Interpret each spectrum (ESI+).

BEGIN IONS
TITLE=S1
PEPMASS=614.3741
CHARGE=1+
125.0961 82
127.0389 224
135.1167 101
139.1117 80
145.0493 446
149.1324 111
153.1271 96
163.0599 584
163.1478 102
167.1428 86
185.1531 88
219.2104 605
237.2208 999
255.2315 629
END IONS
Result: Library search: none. No formula scored well. Small ions: 163.1478 C12H19+, 149.1324 C11H17+, 139.1117 C9H15O+, 135.1167 C10H15+, 127.0389 C6H7O3+, 125.0961 C8H13O+. Observed at 246 s.

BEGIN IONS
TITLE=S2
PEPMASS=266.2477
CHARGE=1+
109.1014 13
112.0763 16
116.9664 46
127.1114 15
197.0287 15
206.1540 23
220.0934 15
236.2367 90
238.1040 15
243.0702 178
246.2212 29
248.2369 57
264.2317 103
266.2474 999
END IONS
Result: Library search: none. No formula scored well. Small ions: 112.0763 C6H10NO+, 109.1014 C8H13+. Observed at 246 s.

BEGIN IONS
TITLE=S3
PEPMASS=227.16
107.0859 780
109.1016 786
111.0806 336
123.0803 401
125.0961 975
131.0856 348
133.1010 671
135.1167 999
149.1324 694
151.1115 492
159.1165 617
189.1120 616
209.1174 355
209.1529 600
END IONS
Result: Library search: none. No formula scored well. Small ions: 109.1016 C8H13+. Observed at 254 s.

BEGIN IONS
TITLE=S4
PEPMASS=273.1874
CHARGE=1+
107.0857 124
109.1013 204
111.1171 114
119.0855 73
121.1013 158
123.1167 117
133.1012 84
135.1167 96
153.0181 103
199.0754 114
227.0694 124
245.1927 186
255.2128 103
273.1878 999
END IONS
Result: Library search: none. No formula scored well. Small ions: 123.1167 C9H15+, 111.1171 C8H15+, 109.1013 C8H13+. Observed at 258 s.

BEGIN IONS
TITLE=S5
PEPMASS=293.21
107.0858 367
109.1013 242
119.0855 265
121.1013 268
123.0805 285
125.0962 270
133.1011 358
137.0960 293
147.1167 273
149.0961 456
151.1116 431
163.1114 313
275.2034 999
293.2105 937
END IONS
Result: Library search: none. No formula scored well. Small ions: 149.0961 C10H13O+, 147.1167 C11H15+, 137.0960 C9H13O+, 133.1011 C10H13+, 125.0962 C8H13O+, 123.0805 C8H11O+, 119.0855 C9H11+, 109.1013 C8H13+, 107.0858 C8H11+. Observed at 259 s.

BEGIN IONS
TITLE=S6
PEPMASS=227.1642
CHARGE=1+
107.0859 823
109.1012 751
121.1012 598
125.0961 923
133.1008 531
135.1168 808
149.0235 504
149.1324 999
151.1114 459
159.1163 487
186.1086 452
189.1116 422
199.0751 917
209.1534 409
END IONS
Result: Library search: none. No formula scored well. Small ions: 149.1324 C11H17+, 135.1168 C10H15+, 125.0961 C8H13O+, 109.1012 C8H13+, 107.0859 C8H11+. Observed at 260 s.

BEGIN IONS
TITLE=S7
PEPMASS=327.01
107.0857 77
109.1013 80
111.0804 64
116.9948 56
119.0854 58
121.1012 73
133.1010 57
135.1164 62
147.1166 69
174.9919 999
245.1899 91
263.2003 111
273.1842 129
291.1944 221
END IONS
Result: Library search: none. No formula scored well. Small ions: 119.0854 C9H11+, 111.0804 C7H11O+, 109.1013 C8H13+, 107.0857 C8H11+. Observed at 261 s.

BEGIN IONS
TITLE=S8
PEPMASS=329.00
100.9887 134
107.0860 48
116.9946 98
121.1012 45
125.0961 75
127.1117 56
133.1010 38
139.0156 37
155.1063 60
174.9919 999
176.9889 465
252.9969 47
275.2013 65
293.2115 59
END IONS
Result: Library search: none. No formula scored well. Small ions: 127.1117 C8H15O+, 125.0961 C8H13O+. Observed at 261 s.

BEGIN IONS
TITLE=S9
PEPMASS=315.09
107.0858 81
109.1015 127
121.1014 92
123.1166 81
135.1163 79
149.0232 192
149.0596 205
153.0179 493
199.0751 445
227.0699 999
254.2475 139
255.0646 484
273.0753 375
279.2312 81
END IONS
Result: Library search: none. No formula scored well. Small ions: 135.1163 C10H15+, 123.1166 C9H15+, 109.1015 C8H13+, 107.0858 C8H11+. Observed at 262 s.

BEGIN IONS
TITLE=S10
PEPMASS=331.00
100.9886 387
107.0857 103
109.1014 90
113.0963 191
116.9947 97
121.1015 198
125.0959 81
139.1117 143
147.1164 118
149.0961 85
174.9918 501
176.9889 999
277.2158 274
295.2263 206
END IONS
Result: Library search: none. No formula scored well. Small ions: 113.0963 C7H13O+, 109.1014 C8H13+, 107.0857 C8H11+. Observed at 262 s.

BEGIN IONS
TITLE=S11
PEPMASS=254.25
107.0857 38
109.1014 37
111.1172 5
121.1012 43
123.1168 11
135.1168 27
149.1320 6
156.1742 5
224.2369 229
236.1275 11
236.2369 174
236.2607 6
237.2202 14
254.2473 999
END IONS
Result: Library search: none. No formula scored well. Small ions: 109.1014 C8H13+. Observed at 262 s.

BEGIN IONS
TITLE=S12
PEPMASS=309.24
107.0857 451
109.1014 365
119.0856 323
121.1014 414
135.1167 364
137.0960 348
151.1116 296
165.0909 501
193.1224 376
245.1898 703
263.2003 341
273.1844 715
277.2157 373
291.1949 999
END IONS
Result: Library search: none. No formula scored well. Small ions: 109.1014 C8H13+, 107.0857 C8H11+. Observed at 263 s.

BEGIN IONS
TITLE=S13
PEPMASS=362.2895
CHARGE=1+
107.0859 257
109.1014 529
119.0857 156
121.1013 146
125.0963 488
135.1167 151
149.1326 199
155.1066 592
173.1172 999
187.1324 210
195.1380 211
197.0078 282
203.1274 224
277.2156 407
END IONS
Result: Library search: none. No formula scored well. Small ions: 155.1066 C9H15O2+, 149.1326 C11H17+, 135.1167 C10H15+, 125.0963 C8H13O+, 119.0857 C9H11+, 109.1014 C8H13+, 107.0859 C8H11+. Observed at 263 s.

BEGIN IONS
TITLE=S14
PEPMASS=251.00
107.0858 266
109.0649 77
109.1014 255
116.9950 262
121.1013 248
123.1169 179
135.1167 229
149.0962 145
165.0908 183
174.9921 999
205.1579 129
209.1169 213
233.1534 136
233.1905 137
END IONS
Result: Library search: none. No formula scored well. Observed at 265 s.

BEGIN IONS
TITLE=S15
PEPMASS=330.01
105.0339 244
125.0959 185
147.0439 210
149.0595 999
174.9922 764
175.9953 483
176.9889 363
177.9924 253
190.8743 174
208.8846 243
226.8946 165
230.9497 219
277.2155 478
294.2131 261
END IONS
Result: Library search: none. No formula scored well. Observed at 265 s.

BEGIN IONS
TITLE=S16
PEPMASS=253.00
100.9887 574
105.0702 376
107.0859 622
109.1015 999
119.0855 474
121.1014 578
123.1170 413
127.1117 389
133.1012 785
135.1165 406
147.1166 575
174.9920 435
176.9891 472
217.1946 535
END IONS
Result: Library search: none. No formula scored well. Observed at 266 s.

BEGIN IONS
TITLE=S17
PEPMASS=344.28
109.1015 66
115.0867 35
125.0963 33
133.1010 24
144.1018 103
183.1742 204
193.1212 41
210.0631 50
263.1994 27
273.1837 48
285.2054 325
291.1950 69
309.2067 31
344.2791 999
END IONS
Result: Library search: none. No formula scored well. Small ions: 144.1018 C7H14NO2+, 133.1010 C10H13+, 125.0963 C8H13O+, 115.0867 C5H11N2O+, 109.1015 C8H13+. Observed at 267 s.

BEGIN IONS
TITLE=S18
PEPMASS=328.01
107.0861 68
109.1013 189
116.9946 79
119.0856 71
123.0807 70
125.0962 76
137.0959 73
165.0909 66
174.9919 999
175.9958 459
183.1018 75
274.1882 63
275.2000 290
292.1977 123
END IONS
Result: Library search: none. No formula scored well. Small ions: 125.0962 C8H13O+, 123.0807 C8H11O+, 119.0856 C9H11+, 109.1013 C8H13+, 107.0861 C8H11+. Observed at 267 s.

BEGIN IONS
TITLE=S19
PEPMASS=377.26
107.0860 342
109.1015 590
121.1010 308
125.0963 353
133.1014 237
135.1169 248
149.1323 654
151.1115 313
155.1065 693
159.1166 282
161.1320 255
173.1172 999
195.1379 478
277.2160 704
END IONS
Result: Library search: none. No formula scored well. Small ions: 173.1172 C9H17O3+, 161.1320 C12H17+, 159.1166 C12H15+, 149.1323 C11H17+, 135.1169 C10H15+, 133.1014 C10H13+, 125.0963 C8H13O+, 109.1015 C8H13+, 107.0860 C8H11+. Observed at 268 s.

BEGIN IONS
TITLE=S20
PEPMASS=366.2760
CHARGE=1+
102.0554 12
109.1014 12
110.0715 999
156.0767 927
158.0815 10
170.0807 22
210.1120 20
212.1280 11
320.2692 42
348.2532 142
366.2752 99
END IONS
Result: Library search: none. No formula scored well. Observed at 270 s.

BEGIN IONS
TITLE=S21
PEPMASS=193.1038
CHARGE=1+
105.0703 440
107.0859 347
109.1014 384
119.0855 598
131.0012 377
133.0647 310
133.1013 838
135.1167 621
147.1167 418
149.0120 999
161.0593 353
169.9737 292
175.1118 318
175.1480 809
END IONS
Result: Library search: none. No formula scored well. Small ions: 147.1167 C11H15+, 135.1167 C10H15+, 133.1013 C10H13+, 119.0855 C9H11+, 109.1014 C8H13+, 107.0859 C8H11+, 105.0703 C8H9+. Observed at 272 s.

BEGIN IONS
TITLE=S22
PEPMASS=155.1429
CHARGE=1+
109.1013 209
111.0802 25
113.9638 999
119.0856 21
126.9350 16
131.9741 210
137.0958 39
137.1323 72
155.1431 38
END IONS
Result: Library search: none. No formula scored well. Small ions: 137.1323 C10H17+, 109.1013 C8H13+. Observed at 272 s.

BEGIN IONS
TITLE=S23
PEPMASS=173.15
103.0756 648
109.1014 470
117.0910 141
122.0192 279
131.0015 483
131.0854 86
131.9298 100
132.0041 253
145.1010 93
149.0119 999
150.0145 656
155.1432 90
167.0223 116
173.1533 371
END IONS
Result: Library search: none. No formula scored well. Observed at 274 s.

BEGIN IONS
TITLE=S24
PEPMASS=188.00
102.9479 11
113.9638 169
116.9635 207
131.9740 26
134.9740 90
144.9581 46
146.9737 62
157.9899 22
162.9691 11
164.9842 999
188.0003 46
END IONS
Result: Likely inorganic or metal-containing ion. Observed at 275 s.

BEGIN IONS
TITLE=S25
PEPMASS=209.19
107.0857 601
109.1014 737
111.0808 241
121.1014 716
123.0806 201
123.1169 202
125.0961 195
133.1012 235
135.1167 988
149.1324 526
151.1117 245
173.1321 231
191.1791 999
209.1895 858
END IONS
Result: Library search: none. No formula scored well. Small ions: 151.1117 C10H15O+, 149.1324 C11H17+, 135.1167 C10H15+, 125.0961 C8H13O+, 123.1169 C9H15+, 123.0806 C8H11O+, 111.0808 C7H11O+, 109.1014 C8H13+, 107.0857 C8H11+. Observed at 276 s.

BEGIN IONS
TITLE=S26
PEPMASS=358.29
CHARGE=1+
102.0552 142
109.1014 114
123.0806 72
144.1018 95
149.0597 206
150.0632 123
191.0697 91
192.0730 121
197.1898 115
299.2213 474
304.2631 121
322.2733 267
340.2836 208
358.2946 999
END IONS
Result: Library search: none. No formula scored well. Small ions: 144.1018 C7H14NO2+, 123.0806 C8H11O+, 109.1014 C8H13+, 102.0552 C4H8NO2+. Observed at 277 s.

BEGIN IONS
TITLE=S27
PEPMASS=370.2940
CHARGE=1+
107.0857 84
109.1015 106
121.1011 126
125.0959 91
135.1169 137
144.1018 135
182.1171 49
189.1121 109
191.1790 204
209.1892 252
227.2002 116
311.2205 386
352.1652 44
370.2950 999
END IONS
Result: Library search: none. No formula scored well. Small ions: 135.1169 C10H15+, 109.1015 C8H13+, 107.0857 C8H11+. Observed at 281 s.

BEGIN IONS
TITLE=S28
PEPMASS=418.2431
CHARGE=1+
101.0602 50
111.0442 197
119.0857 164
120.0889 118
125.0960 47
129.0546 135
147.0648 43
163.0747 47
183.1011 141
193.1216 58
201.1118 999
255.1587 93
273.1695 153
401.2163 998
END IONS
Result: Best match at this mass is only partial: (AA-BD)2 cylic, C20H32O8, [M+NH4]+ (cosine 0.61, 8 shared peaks). No formula scored well. Small ions: 129.0546 C6H9O3+, 119.0857 C9H11+, 111.0442 C6H7O2+. Observed at 281 s.

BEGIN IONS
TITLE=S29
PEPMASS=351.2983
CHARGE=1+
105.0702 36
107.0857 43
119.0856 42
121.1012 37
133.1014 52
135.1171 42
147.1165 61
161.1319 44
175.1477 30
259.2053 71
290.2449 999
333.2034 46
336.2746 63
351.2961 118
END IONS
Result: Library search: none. No formula scored well. Small ions: 147.1165 C11H15+, 133.1014 C10H13+. Observed at 282 s.

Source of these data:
The study covers: Homo sapiens, Felis catus
Mass spectrometer: qExactive
Preparation in this study: Swabs extracted 2 h in 70% methanol, dried, redissolved in methanol; Vanquish UHPLC C18 Kinetex column, water/acetonitrile with 0.1% formic acid gradient, QExactive positive mode data-dependent MS/MS.
Study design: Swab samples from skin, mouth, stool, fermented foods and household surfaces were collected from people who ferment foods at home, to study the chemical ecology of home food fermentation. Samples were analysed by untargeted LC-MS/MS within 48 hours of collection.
Extract: 70% methanol swab extract
Method: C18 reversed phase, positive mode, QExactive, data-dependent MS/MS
Title: Fermentation Festival Samples GNPS
